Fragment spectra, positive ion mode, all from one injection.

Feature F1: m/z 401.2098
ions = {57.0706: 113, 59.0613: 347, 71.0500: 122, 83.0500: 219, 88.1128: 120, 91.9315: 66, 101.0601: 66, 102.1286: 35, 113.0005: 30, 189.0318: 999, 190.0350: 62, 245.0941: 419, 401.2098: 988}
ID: Best ion formula, uncertain: C20H34O6P+. RT = 2.4 min.
Peak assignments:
m/z 401.2098 C20H34O6P+ precursor
m/z 245.0941 C11H18O4P+
m/z 189.0318 C7H10O4P+
m/z 101.0601 C5H9O2+
m/z 83.0500 C5H7O+
m/z 71.0500 C4H7O+
m/z 57.0706 C4H9+

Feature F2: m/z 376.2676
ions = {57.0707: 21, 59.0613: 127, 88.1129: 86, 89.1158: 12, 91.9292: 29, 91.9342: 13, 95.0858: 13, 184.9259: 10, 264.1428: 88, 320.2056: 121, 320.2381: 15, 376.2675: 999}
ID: The ion is C17H39NNaO6+. This ion alone may not settle the call. RT = 2.4 min

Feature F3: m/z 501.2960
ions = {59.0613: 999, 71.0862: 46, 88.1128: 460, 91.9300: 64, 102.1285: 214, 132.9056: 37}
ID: Candidate ion formulas, none certain: C28H41N2O6+ (80% of fragment height). Small ions: 102.1285 C6H16N+, 88.1128 C5H14N+, 59.0613 C2H7N2+. RT = 2.4 min

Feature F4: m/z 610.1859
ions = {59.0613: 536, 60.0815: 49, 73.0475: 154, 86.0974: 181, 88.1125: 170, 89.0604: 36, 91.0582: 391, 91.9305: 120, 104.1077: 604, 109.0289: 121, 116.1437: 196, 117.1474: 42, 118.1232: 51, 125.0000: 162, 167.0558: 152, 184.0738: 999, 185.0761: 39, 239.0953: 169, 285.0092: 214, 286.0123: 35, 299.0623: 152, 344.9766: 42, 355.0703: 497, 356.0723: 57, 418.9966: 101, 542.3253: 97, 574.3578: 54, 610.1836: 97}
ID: Likely siloxane background ion. A better scan would help confirm this. RT = 2.4 min

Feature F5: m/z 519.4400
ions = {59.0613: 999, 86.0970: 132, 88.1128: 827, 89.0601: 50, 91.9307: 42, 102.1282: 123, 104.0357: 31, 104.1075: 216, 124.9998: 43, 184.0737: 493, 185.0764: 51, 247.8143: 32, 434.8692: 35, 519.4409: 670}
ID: Small ions: 104.1075 C5H14NO+, 102.1282 C6H16N+, 89.0601 C4H9O2+, 88.1128 C5H14N+, 86.0970 C5H12N+, 59.0613 C2H7N2+. Often a marker: 104.1075 (choline); isomers are possible. RT = 2.4 min

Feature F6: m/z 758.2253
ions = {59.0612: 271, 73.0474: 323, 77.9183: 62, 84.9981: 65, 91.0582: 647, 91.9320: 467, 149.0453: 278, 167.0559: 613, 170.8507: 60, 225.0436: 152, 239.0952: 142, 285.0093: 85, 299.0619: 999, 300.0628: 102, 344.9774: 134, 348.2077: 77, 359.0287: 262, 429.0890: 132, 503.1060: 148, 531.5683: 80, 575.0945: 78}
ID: Likely siloxane background ion. RT = 2.5 min

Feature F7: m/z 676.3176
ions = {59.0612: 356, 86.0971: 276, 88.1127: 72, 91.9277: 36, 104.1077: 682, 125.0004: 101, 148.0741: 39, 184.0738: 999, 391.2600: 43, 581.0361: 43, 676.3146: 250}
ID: Small ions: 104.1077 C5H14NO+, 88.1127 C5H14N+, 86.0971 C5H12N+, 59.0612 C2H7N2+. Often a marker: 104.1077 (choline); isomers are possible. RT = 2.5 min

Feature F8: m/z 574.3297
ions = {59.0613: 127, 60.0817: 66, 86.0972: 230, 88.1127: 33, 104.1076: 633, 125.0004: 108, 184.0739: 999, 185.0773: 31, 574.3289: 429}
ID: Best ion formula, uncertain: C26H54ClNO8P+. A better scan would help confirm this. RT = 2.5 min.
Chance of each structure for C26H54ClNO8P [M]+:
CCCCCCCCC(O)C(Cl)CCCCCCCC(=O)OC(CO)CO[P+]([O-])(O)OCC[N+](C)(C)C, p=12%
not listed, p=88%
Peak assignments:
m/z 574.3289 C26H54ClNO8P+ precursor
m/z 104.1076 C5H14NO+
m/z 86.0972 C5H12N+
m/z 60.0817 C3H10N+

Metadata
Source: Homo sapiens
Mass spectrometer: Q-Exactive
Study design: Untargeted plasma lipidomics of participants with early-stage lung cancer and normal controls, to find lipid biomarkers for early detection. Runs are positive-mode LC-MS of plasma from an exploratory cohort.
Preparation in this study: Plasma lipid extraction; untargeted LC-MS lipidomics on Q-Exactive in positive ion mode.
Clinical group: normal control
Method: positive mode LC-MS, Q-Exactive
Material: plasma
Title: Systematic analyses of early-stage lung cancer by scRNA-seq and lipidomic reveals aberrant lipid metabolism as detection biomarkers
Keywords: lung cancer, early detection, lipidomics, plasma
